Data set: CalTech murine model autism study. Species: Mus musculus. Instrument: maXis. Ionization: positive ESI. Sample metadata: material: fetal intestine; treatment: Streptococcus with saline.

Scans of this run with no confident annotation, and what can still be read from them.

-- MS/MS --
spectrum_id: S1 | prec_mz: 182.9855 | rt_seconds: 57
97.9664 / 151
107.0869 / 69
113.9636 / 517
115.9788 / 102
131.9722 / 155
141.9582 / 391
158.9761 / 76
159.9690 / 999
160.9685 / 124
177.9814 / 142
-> Reads as inorganic or metal-containing ion. Confidence 0.80.

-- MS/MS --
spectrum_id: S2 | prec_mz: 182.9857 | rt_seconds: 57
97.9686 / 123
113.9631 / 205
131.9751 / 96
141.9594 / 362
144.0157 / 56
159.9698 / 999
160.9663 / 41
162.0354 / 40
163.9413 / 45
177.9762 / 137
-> Reads as inorganic or metal-containing ion. Confidence 0.80.

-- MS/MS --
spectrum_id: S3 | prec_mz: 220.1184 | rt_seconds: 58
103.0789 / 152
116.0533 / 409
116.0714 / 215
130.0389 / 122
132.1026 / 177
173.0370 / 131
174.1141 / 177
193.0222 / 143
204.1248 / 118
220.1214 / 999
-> Mass differences fit CH2O2 to 174.1141. Fragments with one fitting formula: 132.1026 C6H14NO2+, 116.0714 C5H10NO2+.

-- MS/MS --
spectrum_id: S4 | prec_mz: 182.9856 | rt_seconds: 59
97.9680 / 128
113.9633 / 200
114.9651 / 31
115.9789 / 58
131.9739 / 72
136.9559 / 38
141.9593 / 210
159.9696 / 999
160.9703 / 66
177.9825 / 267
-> Reads as inorganic or metal-containing ion. Confidence 0.80.

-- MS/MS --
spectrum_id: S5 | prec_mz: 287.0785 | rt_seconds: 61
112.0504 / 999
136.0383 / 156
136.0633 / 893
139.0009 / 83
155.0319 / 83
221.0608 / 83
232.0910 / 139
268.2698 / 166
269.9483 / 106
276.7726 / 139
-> Fragments with one fitting formula: 112.0504 C4H6N3O+.

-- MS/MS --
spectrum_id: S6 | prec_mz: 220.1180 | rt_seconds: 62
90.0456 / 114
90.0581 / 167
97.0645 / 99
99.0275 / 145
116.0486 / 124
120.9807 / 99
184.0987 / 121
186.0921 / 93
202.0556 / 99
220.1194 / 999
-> Best ion formula, uncertain: C9H18NO5+. A better scan would help confirm this.

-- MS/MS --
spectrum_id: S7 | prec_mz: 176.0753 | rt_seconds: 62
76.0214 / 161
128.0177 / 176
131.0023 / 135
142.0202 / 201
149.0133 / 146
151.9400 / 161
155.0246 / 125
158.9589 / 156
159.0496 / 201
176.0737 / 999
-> Best ion formula, uncertain: C7H14NO2S+. A better scan would help confirm this.

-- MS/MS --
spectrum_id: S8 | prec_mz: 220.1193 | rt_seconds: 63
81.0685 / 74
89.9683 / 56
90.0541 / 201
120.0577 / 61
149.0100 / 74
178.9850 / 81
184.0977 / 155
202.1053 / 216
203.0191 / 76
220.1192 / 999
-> Best ion formula, uncertain: C9H18NO5+.

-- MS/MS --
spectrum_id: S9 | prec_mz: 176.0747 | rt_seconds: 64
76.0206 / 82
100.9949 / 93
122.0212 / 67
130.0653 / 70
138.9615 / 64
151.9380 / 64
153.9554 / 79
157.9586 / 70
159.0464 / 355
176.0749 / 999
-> Best ion formula, uncertain: C7H14NO2S+. A better scan would help confirm this.

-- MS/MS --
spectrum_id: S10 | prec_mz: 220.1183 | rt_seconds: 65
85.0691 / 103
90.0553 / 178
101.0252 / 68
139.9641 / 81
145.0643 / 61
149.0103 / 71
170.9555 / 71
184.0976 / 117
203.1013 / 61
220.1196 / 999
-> Likely formula C9H17NO5 ([M+H]+, ion C9H18NO5+).

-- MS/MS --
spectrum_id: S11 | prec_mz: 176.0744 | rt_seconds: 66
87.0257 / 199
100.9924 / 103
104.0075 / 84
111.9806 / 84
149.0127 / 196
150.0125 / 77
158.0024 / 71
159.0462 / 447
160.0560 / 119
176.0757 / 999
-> Best ion formula, uncertain: C7H14NO2S+. A better scan would help confirm this.

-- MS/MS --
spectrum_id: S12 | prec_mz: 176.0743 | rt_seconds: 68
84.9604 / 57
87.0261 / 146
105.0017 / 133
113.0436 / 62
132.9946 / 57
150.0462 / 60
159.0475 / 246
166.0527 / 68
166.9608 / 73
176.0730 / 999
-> Likely formula C7H13NO2S ([M+H]+, ion C7H14NO2S+). Confidence 0.75.
Assigned peaks: 176.0730: C7H14NO2S+ precursor; 159.0475: C7H11O2S+; 105.0017: C3H5O2S+; 87.0261: C4H7S+

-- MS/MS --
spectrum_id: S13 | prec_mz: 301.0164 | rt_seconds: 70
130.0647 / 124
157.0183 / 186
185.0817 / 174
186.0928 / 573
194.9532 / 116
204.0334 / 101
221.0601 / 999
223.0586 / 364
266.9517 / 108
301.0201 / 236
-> Mass differences fit SO3 to 221.0601.

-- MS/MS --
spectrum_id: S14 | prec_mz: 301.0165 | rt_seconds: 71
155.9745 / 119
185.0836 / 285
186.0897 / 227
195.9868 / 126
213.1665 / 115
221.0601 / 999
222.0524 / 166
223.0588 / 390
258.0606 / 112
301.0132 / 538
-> Mass differences fit SO3 to 221.0601.

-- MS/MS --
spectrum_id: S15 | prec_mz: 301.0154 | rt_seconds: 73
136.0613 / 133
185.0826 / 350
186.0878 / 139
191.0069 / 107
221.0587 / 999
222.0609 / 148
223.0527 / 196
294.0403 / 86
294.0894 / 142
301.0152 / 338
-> Mass differences fit SO3 to 221.0587.

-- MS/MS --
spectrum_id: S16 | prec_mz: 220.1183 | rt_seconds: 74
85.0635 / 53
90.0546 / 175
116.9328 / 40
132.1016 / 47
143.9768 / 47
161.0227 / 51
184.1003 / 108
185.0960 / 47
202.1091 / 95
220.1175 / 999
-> Tentatively pantothenic acid, CC(C)(CO)C(O)C(=O)NCCC(=O)O or a related isomer (C9H17NO5, [M+H]+).

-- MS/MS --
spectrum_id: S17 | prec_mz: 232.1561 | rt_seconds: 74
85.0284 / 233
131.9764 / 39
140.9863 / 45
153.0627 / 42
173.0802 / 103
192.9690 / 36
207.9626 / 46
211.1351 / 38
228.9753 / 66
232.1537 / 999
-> Ion formula C11H22NO4+; adduct and structure open. A better scan would help confirm this.

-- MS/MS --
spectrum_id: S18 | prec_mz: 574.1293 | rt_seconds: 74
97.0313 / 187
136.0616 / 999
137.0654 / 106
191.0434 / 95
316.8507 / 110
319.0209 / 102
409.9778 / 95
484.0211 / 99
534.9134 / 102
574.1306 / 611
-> Best ion formula, uncertain: C19H25N7O12P+. Confidence 0.53.
Candidates for C19H24N7O12P [M+H]+, with the chance of each: Nc1ncnc2c1ncn2C1OC(CO)C(OP(=O)(O)OCC2OC(n3ccc(=O)[nH]c3=O)C(O)C2O)C1O: 0.21; Uridylyladenosine, Nc1ncnc2c1ncn2C1OC(COP(=O)(O)OC2C(CO)OC(n3ccc(=O)[nH]c3=O)C2O)C(O)C1O: 0.09; Nc1ncnc2c1ncn2C1OC(CC2(n3ccc(=O)[nH]c3=O)OC(COP(=O)(O)O)C(O)C2O)C(O)C1O: 0.04; Nc1ncnc2c1ncn2C1OC(COP(=O)(O)OC2C(O)C(CO)OC2n2ccc(O)nc2=O)C(O)C1O: 0.04; Nc1ncnc2c1ncn2C1OC(CC(OP(=O)(O)O)C2OC(n3ccc(=O)[nH]c3=O)C(O)C2O)C(O)C1O: 0.03; none of these: 0.59
Assigned peaks: 574.1306: C19H25N7O12P+ precursor; 191.0434: C2H12N2O6P+

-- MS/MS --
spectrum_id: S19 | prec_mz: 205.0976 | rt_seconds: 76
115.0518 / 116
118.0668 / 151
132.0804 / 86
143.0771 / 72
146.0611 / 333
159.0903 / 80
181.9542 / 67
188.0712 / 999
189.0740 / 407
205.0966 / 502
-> [M+H]+ of C11H12N2O2, probably Tryptophan, NC(Cc1c[nH]c2ccccc12)C(=O)O. Class: Indoles and derivatives. A better scan would help confirm this. Confidence 0.87.
Candidates for C11H12N2O2 [M+H]+, with the chance of each: Tryptophan, NC(Cc1c[nH]c2ccccc12)C(=O)O: 0.87; none of these: 0.13
Assigned peaks: 205.0966: C11H13N2O2+ precursor; 188.0712: C11H10NO2+; 146.0611: C9H8NO+; 132.0804: C9H10N+ (*Cc1c[nH]c2ccccc12)

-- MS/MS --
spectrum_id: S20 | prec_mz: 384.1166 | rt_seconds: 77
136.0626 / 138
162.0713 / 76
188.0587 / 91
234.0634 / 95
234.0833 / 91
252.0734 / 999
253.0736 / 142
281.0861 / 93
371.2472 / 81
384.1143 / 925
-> [M+H]+ of C14H17N5O8; best candidate, uncertain: S-N6-succinyladenosine, O=C(O)CC(Nc1ncnc2c1ncn2C1OC(CO)C(O)C1O)C(=O)O. Confidence 0.55.
Candidates for C14H17N5O8 [M+H]+, with the chance of each: S-N6-succinyladenosine, O=C(O)CC(Nc1ncnc2c1ncn2C1OC(CO)C(O)C1O)C(=O)O: 0.55; none of these: 0.45
Assigned peaks: 384.1143: C14H18N5O8+ precursor; 253.0736: C13H9N4O2+; 252.0734: C9H10N5O4+; 234.0833: C6H12N5O5+; 234.0634: C9H8N5O3+; 136.0626: C5H6N5+

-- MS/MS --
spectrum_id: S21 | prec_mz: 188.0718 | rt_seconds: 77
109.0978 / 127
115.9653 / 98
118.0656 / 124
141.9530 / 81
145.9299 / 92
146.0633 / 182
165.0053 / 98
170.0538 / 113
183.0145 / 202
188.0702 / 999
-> Ion formula C11H10NO2+; adduct and structure open. A better scan would help confirm this.

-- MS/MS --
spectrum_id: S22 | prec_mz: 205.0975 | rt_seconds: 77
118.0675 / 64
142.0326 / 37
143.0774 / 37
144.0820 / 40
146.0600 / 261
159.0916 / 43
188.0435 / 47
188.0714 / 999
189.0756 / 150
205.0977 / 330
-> [M+H]+ of C11H12N2O2, probably Tryptophan, NC(Cc1c[nH]c2ccccc12)C(=O)O. Class: Indoles and derivatives. A better scan would help confirm this. Confidence 0.87.
Candidates for C11H12N2O2 [M+H]+, with the chance of each: Tryptophan, NC(Cc1c[nH]c2ccccc12)C(=O)O: 0.87; none of these: 0.13
Assigned peaks: 205.0977: C11H13N2O2+ precursor; 188.0714: C11H10NO2+; 159.0916: C10H11N2+ tryptophan immonium; 146.0600: C9H8NO+

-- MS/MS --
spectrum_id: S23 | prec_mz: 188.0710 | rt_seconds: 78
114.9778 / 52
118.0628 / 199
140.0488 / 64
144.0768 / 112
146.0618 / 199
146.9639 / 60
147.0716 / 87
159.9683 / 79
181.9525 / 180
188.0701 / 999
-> Ion formula C11H10NO2+; adduct and structure open.

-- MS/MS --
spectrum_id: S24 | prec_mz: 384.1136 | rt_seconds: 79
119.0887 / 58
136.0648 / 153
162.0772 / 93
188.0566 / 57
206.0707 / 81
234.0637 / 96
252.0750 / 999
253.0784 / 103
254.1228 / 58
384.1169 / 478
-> [M+H]+ of C14H17N5O8; best candidate, uncertain: S-N6-succinyladenosine, O=C(O)CC(Nc1ncnc2c1ncn2C1OC(CO)C(O)C1O)C(=O)O. Confidence 0.54.
Candidates for C14H17N5O8 [M+H]+, with the chance of each: S-N6-succinyladenosine, O=C(O)CC(Nc1ncnc2c1ncn2C1OC(CO)C(O)C1O)C(=O)O: 0.54; none of these: 0.46
Assigned peaks: 384.1169: C14H18N5O8+ precursor; 252.0750: C11H12N2O5+•; 206.0707: C13H8N3+

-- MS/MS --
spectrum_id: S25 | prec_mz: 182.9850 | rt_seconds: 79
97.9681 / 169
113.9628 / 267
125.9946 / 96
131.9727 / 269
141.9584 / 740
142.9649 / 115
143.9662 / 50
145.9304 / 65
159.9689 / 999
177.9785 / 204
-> Reads as inorganic or metal-containing ion. Confidence 0.80.

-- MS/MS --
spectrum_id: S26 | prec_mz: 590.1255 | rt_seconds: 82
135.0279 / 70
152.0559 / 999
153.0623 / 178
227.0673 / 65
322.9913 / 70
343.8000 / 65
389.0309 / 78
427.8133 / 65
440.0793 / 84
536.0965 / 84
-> Likely formula C19H24N7O13P ([M+H]+, ion C19H25N7O13P+). Class: Purine nucleotides. Confidence 0.74.
Candidates for C19H24N7O13P [M+H]+, with the chance of each: Nc1nc2c(ncn2C2OC(CO)C(OP(=O)(O)OCC3OC(n4ccc(=O)[nH]c4=O)C(O)C3O)C2O)c(=O)[nH]1: 0.18; N=c1nc(O)c2ncn(C3OC(COP(=O)(O)OC4C(O)C(CO)OC4n4ccc(O)nc4=O)C(O)C3O)c2[nH]1: 0.14; Nc1nc2c(ncn2C2OC(COP(=O)(O)OC3C(CO)OC(n4ccc(=O)[nH]c4=O)C3O)C(O)C2O)c(=O)[nH]1: 0.09; Nc1nc2c(ncn2C2OC(CO)C(OP(=O)(O)OC3C(O)C(CO)OC3n3ccc(=O)[nH]c3=O)C2O)c(=O)[nH]1: 0.07; Nc1nc2c(ncn2C2OC(CO)C(O)C2OP(=O)(O)OC2C(CO)OC(n3ccc(=O)[nH]c3=O)C2O)c(=O)[nH]1: 0.07; none of these: 0.45
Assigned peaks: 536.0965: C19H19N7O10P+; 152.0559: C4H10NO5+

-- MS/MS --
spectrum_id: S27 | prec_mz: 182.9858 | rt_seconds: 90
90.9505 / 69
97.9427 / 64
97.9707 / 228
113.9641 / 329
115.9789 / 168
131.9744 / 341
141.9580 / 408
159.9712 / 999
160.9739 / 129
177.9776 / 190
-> Reads as inorganic or metal-containing ion. Confidence 0.80.

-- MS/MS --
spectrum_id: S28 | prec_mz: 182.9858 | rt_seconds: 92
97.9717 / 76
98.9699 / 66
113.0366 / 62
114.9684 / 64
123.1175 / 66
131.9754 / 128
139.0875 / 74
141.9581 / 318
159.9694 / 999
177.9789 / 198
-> Reads as inorganic or metal-containing ion. Confidence 0.80.

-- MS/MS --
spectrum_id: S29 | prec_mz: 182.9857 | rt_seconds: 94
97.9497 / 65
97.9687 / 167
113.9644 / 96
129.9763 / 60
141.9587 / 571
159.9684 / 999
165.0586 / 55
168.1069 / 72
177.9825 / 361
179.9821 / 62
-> Reads as inorganic or metal-containing ion. Confidence 0.80.

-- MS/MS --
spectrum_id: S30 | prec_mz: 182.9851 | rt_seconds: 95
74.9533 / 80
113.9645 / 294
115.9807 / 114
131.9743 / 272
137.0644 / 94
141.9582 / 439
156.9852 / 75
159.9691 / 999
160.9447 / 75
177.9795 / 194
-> Reads as inorganic or metal-containing ion. Confidence 0.80.
